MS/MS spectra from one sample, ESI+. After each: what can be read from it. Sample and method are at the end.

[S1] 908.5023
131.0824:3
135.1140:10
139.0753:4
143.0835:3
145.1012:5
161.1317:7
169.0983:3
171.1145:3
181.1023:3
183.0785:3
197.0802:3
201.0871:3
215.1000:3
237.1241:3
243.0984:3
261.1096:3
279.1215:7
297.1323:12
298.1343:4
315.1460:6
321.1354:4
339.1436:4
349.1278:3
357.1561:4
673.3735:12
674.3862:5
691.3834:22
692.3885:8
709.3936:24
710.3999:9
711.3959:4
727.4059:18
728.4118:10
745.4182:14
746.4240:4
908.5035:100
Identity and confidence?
The ion is C47H74NO16+. Observed at 265 s.

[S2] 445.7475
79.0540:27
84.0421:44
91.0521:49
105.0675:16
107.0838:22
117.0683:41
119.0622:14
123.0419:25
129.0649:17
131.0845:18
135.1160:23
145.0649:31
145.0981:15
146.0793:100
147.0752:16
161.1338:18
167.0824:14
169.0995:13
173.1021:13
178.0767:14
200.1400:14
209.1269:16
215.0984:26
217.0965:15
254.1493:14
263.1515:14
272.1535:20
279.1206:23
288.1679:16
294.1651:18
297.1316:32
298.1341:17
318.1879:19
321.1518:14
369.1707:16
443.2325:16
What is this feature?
Small ions: 173.1021 C6H13N4O2+, 147.0752 C5H11N2O3+, 135.1160 C10H15+, 131.0845 C10H11+, 129.0649 C5H9N2O2+, 79.0540 C6H7+. No formula scored well. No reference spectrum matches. Observed at 265 s.

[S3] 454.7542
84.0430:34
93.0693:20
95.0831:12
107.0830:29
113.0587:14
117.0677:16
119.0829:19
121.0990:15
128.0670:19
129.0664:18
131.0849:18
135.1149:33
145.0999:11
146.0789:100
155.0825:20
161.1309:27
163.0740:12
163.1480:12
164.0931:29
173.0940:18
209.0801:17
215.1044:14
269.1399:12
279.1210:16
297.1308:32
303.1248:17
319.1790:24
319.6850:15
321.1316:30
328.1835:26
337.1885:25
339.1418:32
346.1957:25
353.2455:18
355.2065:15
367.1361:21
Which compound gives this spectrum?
Small ions: 163.1480 C12H19+, 131.0849 C10H11+, 93.0693 C7H9+. No formula scored well. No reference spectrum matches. Observed at 267 s.

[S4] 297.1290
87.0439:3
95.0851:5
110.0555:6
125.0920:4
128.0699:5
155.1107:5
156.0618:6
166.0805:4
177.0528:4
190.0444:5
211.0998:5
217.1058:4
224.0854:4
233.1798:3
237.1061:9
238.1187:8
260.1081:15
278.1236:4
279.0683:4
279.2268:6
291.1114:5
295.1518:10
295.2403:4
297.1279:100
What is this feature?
Small ions: 95.0851 C7H11+, 87.0439 C4H7O2+. No formula scored well. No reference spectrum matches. Observed at 267 s.

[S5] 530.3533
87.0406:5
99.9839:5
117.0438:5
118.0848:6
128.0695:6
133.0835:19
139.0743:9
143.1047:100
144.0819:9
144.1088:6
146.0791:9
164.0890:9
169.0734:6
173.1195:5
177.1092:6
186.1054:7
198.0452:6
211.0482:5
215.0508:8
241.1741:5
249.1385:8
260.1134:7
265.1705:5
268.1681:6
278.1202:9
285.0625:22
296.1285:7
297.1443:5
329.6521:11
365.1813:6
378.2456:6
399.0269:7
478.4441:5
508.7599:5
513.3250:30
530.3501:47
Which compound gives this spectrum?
The ion is C24H52NO11+. A better scan would help confirm this. Some main peaks are unassigned, so the spectrum may be mixed. Observed at 267 s.

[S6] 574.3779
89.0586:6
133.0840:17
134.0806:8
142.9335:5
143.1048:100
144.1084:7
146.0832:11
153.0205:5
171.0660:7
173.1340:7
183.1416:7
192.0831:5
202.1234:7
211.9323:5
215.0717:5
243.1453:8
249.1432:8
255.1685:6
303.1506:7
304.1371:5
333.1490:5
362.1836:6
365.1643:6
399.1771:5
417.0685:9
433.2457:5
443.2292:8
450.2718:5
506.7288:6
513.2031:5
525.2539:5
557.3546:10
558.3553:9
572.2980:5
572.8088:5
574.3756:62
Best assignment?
The ion is C26H56NO12+. A better scan would help confirm this. Some main peaks are unassigned, so the spectrum may be mixed. Observed at 269 s.

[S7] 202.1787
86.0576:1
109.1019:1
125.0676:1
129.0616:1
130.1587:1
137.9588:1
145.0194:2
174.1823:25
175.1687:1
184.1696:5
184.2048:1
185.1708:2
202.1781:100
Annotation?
Neutral losses: CO to 174.1823. Small ions: 130.1587 C8H20N+. No formula scored well. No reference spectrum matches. Observed at 270 s.

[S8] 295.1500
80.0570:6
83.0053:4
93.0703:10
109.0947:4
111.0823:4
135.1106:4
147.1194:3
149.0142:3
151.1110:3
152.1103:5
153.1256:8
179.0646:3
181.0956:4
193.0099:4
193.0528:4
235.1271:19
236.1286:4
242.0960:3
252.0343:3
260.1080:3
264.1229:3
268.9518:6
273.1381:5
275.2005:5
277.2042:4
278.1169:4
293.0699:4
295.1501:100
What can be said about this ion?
Best ion formula, uncertain: C14H24NaO5+. A better scan would help confirm this. Observed at 270 s.

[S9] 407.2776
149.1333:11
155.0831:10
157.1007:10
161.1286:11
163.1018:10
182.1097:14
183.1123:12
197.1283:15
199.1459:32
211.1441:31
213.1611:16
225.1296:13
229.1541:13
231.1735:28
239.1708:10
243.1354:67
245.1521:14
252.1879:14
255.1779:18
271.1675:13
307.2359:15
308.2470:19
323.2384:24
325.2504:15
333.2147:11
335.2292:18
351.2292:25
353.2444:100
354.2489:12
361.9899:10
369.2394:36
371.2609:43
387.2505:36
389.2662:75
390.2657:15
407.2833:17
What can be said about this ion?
The ion is C24H39O5+. A better scan would help confirm this. Observed at 271 s.

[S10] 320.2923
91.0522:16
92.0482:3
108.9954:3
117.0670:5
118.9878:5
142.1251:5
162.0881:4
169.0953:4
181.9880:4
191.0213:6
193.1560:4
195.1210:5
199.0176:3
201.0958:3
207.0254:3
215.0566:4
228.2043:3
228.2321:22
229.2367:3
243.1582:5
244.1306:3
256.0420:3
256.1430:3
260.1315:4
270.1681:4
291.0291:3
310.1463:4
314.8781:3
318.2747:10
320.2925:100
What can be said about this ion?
[M+Na]+ of C19H39NO; a weak lead is Tridemorph, CCCCCCCCCCCCCN1CC(C)OC(C)C1 or something close to it. Observed at 277 s.

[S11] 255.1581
80.0221:8
83.0832:7
93.9735:8
109.0963:5
121.0576:7
123.1235:8
125.9644:6
129.0708:7
132.0328:6
137.1027:10
139.0816:7
140.0143:8
149.0967:7 = C10H13O+
149.1315:22 = C11H17+
151.1117:7 = C10H15O+
154.0892:6
167.1474:12
168.1123:8
173.0930:5
192.1448:5
193.1637:5
195.0124:6
195.1364:100
196.1406:24
205.0499:5
209.1501:8 = C11H22NaO2+ loss of CH2O2
227.1405:5
235.1204:5
239.1482:8
240.0595:6
250.9389:5
252.1941:8
255.1579:41 = precursor
Which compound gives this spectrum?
The ion is C12H24NaO4+. A better scan would help confirm this. Observed at 278 s.

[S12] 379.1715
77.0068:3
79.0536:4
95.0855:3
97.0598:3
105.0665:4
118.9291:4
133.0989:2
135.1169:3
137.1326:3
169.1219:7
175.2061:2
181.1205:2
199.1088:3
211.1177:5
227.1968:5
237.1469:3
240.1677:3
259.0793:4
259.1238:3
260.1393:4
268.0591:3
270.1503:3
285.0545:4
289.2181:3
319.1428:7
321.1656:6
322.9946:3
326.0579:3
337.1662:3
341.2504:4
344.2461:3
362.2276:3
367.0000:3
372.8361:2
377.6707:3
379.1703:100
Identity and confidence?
Best ion formula, uncertain: C18H28NaO7+. A better scan would help confirm this. Observed at 279 s.

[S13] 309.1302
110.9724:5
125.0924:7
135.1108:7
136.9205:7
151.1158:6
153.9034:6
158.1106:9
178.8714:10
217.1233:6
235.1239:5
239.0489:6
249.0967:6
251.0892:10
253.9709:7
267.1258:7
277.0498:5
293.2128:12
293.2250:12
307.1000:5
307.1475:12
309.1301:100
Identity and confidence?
Best ion formula, uncertain: C14H22NaO6+. A better scan would help confirm this. Observed at 281 s.

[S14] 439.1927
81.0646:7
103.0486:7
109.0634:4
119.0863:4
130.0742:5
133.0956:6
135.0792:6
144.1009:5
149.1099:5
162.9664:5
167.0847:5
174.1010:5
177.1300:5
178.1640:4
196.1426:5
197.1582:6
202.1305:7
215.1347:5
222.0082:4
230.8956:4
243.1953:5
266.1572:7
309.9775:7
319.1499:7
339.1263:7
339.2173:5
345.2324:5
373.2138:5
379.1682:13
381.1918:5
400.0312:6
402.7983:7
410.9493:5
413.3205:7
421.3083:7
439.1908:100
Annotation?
The ion is C20H32NaO9+. A better scan would help confirm this. Observed at 282 s.

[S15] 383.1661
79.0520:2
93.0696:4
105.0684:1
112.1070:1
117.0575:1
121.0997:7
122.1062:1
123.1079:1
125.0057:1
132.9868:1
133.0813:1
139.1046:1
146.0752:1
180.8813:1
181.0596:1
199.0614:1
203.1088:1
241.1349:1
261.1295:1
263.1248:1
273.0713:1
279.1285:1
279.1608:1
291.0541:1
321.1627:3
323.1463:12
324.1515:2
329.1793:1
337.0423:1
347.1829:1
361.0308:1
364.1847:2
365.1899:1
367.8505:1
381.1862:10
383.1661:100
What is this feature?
Best ion formula, uncertain: C17H28NaO8+. A better scan would help confirm this. Observed at 285 s.

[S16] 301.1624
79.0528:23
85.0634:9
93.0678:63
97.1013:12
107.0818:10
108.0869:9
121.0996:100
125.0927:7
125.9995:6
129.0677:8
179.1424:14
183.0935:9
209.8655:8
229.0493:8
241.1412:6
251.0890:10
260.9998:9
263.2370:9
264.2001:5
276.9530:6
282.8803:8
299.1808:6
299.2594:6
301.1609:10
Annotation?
The ion is C15H25O6+. A better scan would help confirm this. Some main peaks are unassigned, so the spectrum may be mixed. Observed at 285 s.

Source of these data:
Sample origin: Homo sapiens
Mass spectrometer: maXis impact HD
Run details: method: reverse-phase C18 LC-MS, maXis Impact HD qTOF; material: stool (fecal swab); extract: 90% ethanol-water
Title: American Gut Phase 1 - Metabolomics
Keywords: human, stool, fecal, metabolome
